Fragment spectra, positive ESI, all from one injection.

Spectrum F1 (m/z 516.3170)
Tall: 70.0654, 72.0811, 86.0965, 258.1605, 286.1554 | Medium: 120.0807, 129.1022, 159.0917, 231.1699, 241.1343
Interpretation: Best ion formula, uncertain: C27H42N5O5+. It comes off at 221 s.
Peak assignments: m/z 70.0654 C4H8N+; m/z 72.0811 C4H10N+; m/z 86.0965 C5H12N+; m/z 120.0807 C8H10N+; m/z 129.1022 C6H13N2O+; m/z 159.0917 C10H11N2+; m/z 231.1699 C11H23N2O3+; m/z 241.1343 C15H17N2O+; m/z 258.1605 C15H20N3O+; m/z 286.1554 C16H20N3O2+

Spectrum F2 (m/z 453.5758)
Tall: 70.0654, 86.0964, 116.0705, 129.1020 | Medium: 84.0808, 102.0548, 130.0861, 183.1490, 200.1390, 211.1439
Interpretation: Low-mass fragments fit 130.0861 C6H12NO2+, 129.1020 C6H13N2O+, 116.0705 C5H10NO2+, 102.0548 C4H8NO2+, 86.0964 C5H12N+, 84.0808 C5H10N+, 70.0654 C4H8N+. No confident formula. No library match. It comes off at 210 s.

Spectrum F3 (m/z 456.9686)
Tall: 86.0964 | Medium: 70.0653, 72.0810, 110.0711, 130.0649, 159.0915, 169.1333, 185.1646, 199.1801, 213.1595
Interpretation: Low-mass fragments fit 169.1333 C9H17N2O+, 159.0915 C10H11N2+, 130.0649 C9H8N+, 110.0711 C5H8N3+, 86.0964 C5H12N+, 72.0810 C4H10N+, 70.0653 C4H8N+. No confident formula. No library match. It comes off at 207 s.

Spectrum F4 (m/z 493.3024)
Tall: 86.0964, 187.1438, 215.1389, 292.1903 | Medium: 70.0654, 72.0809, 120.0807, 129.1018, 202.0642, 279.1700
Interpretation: C25H41N4O6+; most likely C25H40N4O6 as [M+H]+. No structure assigned. It comes off at 210 s.
Peak assignments: m/z 70.0654 C4H8N+; m/z 72.0809 C4H10N+; m/z 86.0964 C5H12N+; m/z 120.0807 C8H10N+; m/z 129.1018 C6H13N2O+; m/z 187.1438 C9H19N2O2+; m/z 202.0642 C15H8N+; m/z 215.1389 C10H19N2O3+; m/z 279.1700 C15H23N2O3+; m/z 292.1903 C17H26NO3+

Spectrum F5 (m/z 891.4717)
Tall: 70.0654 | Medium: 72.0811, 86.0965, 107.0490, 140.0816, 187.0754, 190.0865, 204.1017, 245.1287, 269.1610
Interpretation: Low-mass fragments fit 140.0816 C6H10N3O+, 107.0490 C7H7O+, 86.0965 C5H12N+, 72.0811 C4H10N+, 70.0654 C4H8N+. No confident formula. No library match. It comes off at 225 s.

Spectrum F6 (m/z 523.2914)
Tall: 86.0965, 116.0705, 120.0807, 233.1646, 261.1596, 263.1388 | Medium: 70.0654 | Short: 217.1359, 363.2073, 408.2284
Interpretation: Best ion formula, uncertain: C29H39N4O5+. It comes off at 228 s.
Peak assignments: m/z 70.0654 C4H8N+; m/z 86.0965 C5H12N+; m/z 116.0705 C5H10NO2+; m/z 120.0807 C8H10N+; m/z 233.1646 C14H21N2O+; m/z 261.1596 C15H21N2O2+; m/z 263.1388 C14H19N2O3+

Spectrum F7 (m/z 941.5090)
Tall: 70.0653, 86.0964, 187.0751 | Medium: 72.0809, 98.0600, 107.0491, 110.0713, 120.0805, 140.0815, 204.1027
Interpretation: Low-mass fragments fit 140.0815 C6H10N3O+, 120.0805 C8H10N+, 110.0713 C5H8N3+, 107.0491 C7H7O+, 98.0600 C5H8NO+, 86.0964 C5H12N+, 72.0809 C4H10N+, 70.0653 C4H8N+. No confident formula. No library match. It comes off at 220 s.

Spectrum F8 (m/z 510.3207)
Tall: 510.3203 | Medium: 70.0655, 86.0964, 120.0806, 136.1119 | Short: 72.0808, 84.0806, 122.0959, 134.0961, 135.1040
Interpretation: Low-mass fragments fit 136.1119 C9H14N+, 134.0961 C9H12N+, 122.0959 C8H12N+, 120.0806 C8H10N+, 86.0964 C5H12N+, 84.0806 C5H10N+, 72.0808 C4H10N+, 70.0655 C4H8N+. No confident formula. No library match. It comes off at 230 s.

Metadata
Source given for the study: environmental samples
MS platform: Q Exactive
Preparation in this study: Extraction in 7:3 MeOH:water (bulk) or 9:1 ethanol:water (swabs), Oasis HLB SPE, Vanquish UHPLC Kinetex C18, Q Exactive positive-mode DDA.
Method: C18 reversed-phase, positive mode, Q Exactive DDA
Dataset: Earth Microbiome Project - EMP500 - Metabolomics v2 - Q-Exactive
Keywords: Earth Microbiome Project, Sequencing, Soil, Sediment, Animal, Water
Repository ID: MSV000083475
